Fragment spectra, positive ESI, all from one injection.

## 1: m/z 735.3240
TALL: 735.320 [precursor]. MEDIUM: 160.100, 167.075, 376.151, 376.650, 383.677, 560.286, 590.277, 707.316, 730.687. SHORT: 225.107, 252.135, 253.092, 254.023, 284.165, 285.102, 287.117, 322.112, 328.148, 360.123, 382.143, 402.073, 424.196, 442.162, 488.164, 514.185, 519.185, 522.253, 593.315, 606.602, 610.267 [C34H36N5O6+], 651.145, 686.368, 708.332, 714.331, 732.332.
-> Best ion formula, uncertain: C37H44N8NaO7+. Another ion of the same compound would help confirm this. Estimated probability 0.78. Retention 235 s.

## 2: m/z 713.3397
TALL: 713.342 [precursor]. MEDIUM: 159.094, 256.142, 398.223 [C26H28N3O+], 685.351. SHORT: 98.059 [C5H8NO+], 130.064 [C9H8N+], 132.083, 165.105, 166.111, 167.120, 170.062, 170.099, 171.093, 284.143, 285.142, 289.039, 306.163, 315.140, 333.145, 335.156, 347.156, 353.199, 374.657, 381.188, 500.260, 529.266, 529.306, 585.289, 586.295, 611.229, 614.310, 631.429, 642.323 [C36H44N5O6+], 686.333 [C36H44N7O7+], 688.378.
-> Best ion formula, uncertain: C37H45N8O7+. A better scan would help confirm this. Estimated probability 0.74. Retention 235 s.

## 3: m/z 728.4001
TALL: 474.231, 728.401 [precursor]. MEDIUM: 157.093, 183.160 [C9H19N4+], 185.093 [C8H13N2O3+], 224.103 [C10H14N3O3+], 242.112 [C10H16N3O4+], 339.160, 356.203, 376.151, 377.182, 405.172, 475.242, 482.262, 502.224 [C19H32N7O9+], 518.245 [C26H36N3O8+], 587.310, 588.321 [C33H42N5O5+], 588.366, 615.311, 700.407 [C35H54N7O8+], 701.414, 701.452, 713.333, 714.358. SHORT: 109.028 [C6H5O2+], 159.092 [C10H11N2+], 161.057 [C6H5N6+], 172.992 [C2H5O9+], 236.067, 256.148, 301.187 [C13H25N4O4+], 321.166, 340.155, 357.193, 518.125.
-> Best ion formula, uncertain: C36H54N7O9+. Estimated probability 0.61. Retention 236 s.
Candidates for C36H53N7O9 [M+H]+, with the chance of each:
0.23 CC(C)CC1NC(=O)C(Cc2ccc(O)cc2)NC(=O)CNC(=O)C(CO)NC(=O)C2CCCN2C(=O)C2CCCN2C(=O)C(CC(C)C)NC1=O
0.15 Citrusin III, CC(C)CC1NC(=O)C2CCCN2C(=O)C(CO)NC(=O)CNC(=O)C(Cc2ccc(O)cc2)NC(=O)C2CCCN2C(=O)C(CC(C)C)NC1=O
0.62 other

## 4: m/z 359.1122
TALL: 359.113 [precursor]. MEDIUM: 298.084, 326.075, 344.091. SHORT: 138.089, 144.977 [C4HO6+], 162.076, 162.896, 163.047, 165.055 [C9H9O3+], 196.048, 209.058 [C14H9O2+], 211.077, 215.024, 234.019, 241.084 [C15H13O3+], 244.099, 251.922, 255.064 [C15H11O4+], 269.961, 270.086, 271.099, 282.047, 298.160, 299.057, 316.953, 327.070, 327.110, 328.072, 329.074, 336.892, 337.094, 340.659, 343.075, 344.053, 345.094.
-> Likely formula C19H18O7 ([M+H]+, ion C19H19O7+). Class: Flavonoids. Estimated probability 0.85. Retention 242 s.
Candidates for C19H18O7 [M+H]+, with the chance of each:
0.06 5-Hydroxy-7,2',4',5'-tetramethoxyflavone, COc1cc(O)c2c(=O)cc(-c3cc(OC)c(OC)cc3OC)oc2c1
0.04 COc1cc(-c2cc(=O)c3c(OC)c(OC)ccc3o2)cc(OC)c1O
0.04 7-hydroxy-5,3',4',5'-tetramethoxyflavone, COc1cc(-c2cc(=O)c3c(OC)cc(O)cc3o2)cc(OC)c1OC
0.03 COc1cc(-c2cc(=O)c3c(O)c(C)c(O)cc3o2)cc(OC)c1OC
0.83 other

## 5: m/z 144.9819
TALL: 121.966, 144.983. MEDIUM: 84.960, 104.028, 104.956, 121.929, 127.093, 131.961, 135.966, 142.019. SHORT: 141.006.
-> Best ion formula, uncertain: C2H7ClO3P+. A better scan would help confirm this. Some main peaks are unassigned, so the spectrum may be mixed. Retention 243 s.

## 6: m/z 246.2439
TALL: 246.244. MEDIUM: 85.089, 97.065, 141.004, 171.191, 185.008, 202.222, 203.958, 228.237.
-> Best ion formula, uncertain: C14H32NO2+. A better scan would help confirm this. Retention 256 s.

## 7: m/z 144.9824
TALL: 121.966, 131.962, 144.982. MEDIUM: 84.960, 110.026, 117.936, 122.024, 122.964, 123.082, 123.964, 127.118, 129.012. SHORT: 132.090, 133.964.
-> Likely inorganic or metal-containing ion. Estimated probability 0.80. Retention 265 s.

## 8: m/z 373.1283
TALL: 373.130 [precursor]. MEDIUM: 343.083 [C18H15O7+]. SHORT: 163.040, 169.114, 177.062, 181.011 [C8H5O5+], 191.988, 210.962, 223.096, 282.727, 297.048, 310.016, 311.143, 313.031, 315.075, 316.092, 318.105, 321.991, 328.060, 329.029, 329.063 [C17H13O7+], 329.101 [C18H17O6+], 330.988, 332.011, 336.389, 337.096, 340.659, 344.088, 344.948, 345.097, 352.694, 354.089, 357.095 [C19H17O7+], 358.106, 358.717, 367.445.
-> Likely formula C20H20O7 ([M+H]+, ion C20H21O7+). Estimated probability 0.82. Retention 271 s.
Candidates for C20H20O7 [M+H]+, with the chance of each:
0.05 Sinensetin, COc1ccc(-c2cc(=O)c3c(OC)c(OC)c(OC)cc3o2)cc1OC
0.05 Auranetin, COc1ccc(-c2oc3c(OC)c(OC)c(OC)cc3c(=O)c2OC)cc1
0.90 other

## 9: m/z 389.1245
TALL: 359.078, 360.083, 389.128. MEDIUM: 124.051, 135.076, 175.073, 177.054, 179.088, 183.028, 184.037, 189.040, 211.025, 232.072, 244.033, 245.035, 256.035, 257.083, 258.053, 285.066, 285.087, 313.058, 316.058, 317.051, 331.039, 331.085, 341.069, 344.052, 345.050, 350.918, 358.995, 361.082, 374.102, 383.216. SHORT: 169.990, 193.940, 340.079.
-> Candidate ion formulas, none certain: C21H17N4O4+ (score 0.12, explains 88%). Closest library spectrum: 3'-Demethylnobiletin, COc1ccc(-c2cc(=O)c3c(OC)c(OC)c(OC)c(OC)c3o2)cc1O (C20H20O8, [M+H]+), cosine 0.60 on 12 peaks; too weak to name it. Retention 274 s.

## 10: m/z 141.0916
TALL: 109.065 [C7H9O+], 141.091 [precursor]. MEDIUM: 79.056, 81.070 [C6H9+], 88.994, 97.985, 127.075 [C7H11O2+], 138.044.
-> The ion is C8H13O2+. A better scan would help confirm this. Estimated probability 0.92. Retention 275 s.

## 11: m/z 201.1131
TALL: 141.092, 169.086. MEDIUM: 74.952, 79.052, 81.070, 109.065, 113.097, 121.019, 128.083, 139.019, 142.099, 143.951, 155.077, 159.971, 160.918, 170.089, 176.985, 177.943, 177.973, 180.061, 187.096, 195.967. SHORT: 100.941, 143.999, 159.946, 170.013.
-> The ion is C10H17O4+. A better scan would help confirm this. Retention 276 s.

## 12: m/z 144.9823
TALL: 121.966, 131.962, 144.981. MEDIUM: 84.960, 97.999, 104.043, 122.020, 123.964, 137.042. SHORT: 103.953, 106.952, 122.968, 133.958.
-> Likely inorganic or metal-containing ion. Estimated probability 0.80. Retention 287 s.

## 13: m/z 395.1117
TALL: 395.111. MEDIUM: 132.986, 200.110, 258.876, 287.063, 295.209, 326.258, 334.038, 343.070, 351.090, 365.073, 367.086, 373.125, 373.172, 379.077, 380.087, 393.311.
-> The ion is C20H20NaO7+. A better scan would help confirm this. Retention 292 s.

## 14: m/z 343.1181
TALL: 313.068 [C17H13O6+], 343.118 [precursor]. MEDIUM: 284.063, 312.060, 330.072. SHORT: 84.960, 98.988, 121.977, 151.039 [C8H7O3+], 153.020, 168.007, 181.019, 183.991, 199.007, 214.059, 236.021, 241.114, 243.097, 256.923, 257.044 [C14H9O5+], 269.048, 270.051, 271.082, 281.065, 284.991, 285.074 [C16H13O5+], 286.043, 298.915, 312.103, 313.020, 314.073, 328.257, 329.096, 337.103, 340.234, 341.267.
-> Likely formula C19H18O6 ([M+H]+, ion C19H19O6+). Estimated probability 0.85. Retention 295 s.

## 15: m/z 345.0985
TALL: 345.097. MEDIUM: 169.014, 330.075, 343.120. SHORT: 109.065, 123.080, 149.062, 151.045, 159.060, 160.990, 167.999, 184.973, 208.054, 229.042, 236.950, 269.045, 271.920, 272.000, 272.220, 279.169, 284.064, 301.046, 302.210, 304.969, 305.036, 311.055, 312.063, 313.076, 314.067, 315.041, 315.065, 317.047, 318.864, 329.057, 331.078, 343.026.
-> The ion is C18H17O7+. A better scan would help confirm this. Retention 296 s.

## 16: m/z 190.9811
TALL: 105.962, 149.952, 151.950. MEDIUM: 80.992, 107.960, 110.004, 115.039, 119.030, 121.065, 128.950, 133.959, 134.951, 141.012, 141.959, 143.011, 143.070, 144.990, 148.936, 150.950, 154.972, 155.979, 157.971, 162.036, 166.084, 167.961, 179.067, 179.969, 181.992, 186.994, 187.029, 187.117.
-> Likely inorganic or metal-containing ion. A better scan would help confirm this. Estimated probability 0.74. Retention 297 s.

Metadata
Species: Citrus sinensis
Instrument: maXis 4G
Study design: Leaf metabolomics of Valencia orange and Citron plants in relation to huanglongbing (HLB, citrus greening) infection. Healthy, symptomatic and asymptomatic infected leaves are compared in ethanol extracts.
Material: leaf
Strain: Valencia orange
Extract: ethanol
Title: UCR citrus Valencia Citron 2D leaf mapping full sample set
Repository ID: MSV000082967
